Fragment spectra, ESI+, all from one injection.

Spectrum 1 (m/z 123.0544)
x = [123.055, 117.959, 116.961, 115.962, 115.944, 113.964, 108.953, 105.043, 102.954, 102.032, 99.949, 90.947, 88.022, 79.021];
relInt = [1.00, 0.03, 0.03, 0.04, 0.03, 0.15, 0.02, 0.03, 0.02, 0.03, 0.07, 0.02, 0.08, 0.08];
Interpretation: Ion formula probably C6H7N2O+. Eluted at 13.4 min.

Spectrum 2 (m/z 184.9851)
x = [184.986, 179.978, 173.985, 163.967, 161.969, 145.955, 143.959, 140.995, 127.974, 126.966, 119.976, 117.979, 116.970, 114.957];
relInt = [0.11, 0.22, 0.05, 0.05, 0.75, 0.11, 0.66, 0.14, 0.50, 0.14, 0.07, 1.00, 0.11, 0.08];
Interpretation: Reads as inorganic or metal-containing ion. Eluted at 13.3 min.

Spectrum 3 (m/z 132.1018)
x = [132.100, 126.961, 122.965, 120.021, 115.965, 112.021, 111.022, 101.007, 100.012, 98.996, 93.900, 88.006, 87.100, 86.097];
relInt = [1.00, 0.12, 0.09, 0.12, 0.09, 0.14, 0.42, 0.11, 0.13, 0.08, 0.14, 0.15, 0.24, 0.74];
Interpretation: Neutral losses: CH2O2 to 86.097. Eluted at 13.2 min.

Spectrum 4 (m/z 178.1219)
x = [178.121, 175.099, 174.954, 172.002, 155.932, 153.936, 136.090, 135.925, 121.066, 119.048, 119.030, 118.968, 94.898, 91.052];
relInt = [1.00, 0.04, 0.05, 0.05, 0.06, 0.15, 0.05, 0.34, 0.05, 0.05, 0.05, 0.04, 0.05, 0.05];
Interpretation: Composition C11H16NO+; not identified further. This scan alone may not settle the call. Eluted at 13.2 min.

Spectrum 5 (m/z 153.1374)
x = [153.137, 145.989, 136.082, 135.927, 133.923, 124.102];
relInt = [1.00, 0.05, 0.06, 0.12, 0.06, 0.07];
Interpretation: Ion formula probably C9H17N2+. This scan alone may not settle the call. Eluted at 12.7 min.

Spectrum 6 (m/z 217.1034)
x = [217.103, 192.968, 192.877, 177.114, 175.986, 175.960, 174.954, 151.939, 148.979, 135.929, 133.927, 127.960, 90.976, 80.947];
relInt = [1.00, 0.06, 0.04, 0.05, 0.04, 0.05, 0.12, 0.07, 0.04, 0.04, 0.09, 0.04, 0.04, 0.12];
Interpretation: Reads as inorganic or metal-containing ion. This scan alone may not settle the call. Eluted at 12.8 min.

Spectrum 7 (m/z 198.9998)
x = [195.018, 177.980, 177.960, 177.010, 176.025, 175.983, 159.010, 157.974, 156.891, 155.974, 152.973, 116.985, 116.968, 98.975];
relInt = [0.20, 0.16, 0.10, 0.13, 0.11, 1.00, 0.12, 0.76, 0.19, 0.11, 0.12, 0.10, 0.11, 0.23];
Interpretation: Reads as inorganic or metal-containing ion. This scan alone may not settle the call. Eluted at 13.4 min.

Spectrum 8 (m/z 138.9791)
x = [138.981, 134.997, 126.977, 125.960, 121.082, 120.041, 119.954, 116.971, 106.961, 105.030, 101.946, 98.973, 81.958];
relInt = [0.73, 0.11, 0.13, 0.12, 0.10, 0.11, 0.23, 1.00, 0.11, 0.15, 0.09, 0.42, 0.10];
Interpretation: Reads as inorganic or metal-containing ion. This scan alone may not settle the call. Eluted at 13.3 min.

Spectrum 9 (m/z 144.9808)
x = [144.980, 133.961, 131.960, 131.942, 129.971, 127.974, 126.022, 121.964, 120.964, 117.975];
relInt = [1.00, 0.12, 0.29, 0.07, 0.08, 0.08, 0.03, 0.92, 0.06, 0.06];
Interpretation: Reads as inorganic or metal-containing ion. Eluted at 13.0 min.

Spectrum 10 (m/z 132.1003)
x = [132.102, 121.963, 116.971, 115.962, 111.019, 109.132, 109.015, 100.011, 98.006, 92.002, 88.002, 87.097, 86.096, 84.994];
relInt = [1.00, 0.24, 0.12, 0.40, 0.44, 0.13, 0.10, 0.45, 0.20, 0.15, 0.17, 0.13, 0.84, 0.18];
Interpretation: Neutral losses: CH2O2 to 86.096. Eluted at 13.2 min.

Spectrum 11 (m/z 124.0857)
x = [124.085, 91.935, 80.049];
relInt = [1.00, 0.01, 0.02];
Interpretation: Ion C6H10N3+, likely [M+H]+ of C6H9N3; structure open. This scan alone may not settle the call. Eluted at 12.9 min.
Fragment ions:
  124.085: C6H10N3+ (precursor)
  80.049: C5H6N+ (CH4N2 lost)
Structure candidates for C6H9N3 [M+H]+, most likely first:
  22% benzene-1,3,5-triamine, Nc1cc(N)cc(N)c1
  5% benzene-1,2,4-triamine, Nc1ccc(N)c(N)c1
  73% other

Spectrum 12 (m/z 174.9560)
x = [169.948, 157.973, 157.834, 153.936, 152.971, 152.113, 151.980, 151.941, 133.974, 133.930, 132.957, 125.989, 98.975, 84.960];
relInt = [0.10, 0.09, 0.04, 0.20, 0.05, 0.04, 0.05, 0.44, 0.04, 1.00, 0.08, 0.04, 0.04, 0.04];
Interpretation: Reads as inorganic or metal-containing ion. Eluted at 13.3 min.

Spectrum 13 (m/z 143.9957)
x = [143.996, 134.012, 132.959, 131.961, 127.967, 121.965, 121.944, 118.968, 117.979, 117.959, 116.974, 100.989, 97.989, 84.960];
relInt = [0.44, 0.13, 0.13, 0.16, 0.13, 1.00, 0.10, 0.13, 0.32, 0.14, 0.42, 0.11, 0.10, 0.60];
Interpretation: Reads as inorganic or metal-containing ion. Eluted at 13.4 min.

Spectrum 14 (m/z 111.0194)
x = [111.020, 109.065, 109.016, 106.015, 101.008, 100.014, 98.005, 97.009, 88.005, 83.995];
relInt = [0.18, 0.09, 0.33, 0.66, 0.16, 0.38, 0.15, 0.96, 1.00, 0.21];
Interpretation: Composition C2H8O3P+; not identified further. This scan alone may not settle the call. Some main peaks are unassigned, so the spectrum may be mixed. Eluted at 12.7 min.

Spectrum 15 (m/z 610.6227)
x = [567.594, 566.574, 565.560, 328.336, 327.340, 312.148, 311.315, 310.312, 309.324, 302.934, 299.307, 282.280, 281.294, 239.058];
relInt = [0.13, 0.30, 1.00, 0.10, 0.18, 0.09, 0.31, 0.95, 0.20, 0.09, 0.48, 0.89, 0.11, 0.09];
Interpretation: Ion formula probably C38H80N3O2+. This ion alone may not settle the call. Eluted at 12.7 min.
Fragment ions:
  310.312: C20H40NO+
  309.324: C20H41N2+
  299.307: C18H39N2O+
  282.280: C18H36NO+
  281.294: C18H37N2+

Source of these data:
Acquired on: maXis
Sample metadata: run type: blank
Dataset: CalTech murine model autism study
Tags: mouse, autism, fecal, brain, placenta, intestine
